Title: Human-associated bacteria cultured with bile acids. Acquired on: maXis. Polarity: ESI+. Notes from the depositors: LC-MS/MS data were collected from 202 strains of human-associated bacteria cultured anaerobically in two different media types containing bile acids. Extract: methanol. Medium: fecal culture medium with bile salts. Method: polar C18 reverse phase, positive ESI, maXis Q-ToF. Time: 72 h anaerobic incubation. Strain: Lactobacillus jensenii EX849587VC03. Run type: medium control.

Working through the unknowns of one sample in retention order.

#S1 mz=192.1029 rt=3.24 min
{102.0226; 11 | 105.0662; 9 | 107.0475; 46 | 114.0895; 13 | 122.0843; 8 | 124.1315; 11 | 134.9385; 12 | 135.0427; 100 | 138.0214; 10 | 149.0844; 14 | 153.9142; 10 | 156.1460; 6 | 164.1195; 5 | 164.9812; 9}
Ion formula C11H14NO2+; adduct and structure open. This scan alone may not settle the call.

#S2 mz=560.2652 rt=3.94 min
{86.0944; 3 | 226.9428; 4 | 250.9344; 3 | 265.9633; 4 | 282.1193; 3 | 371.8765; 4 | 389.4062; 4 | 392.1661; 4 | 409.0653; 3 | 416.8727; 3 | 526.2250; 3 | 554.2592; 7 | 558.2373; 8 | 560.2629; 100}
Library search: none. Formula: undetermined.

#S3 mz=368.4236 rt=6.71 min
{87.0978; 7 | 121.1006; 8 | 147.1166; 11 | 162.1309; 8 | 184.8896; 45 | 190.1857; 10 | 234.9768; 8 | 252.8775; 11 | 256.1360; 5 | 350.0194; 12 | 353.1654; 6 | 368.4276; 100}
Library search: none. Formula: undetermined. Low-mass fragments fit 147.1166 C11H15+, 121.1006 C9H13+.
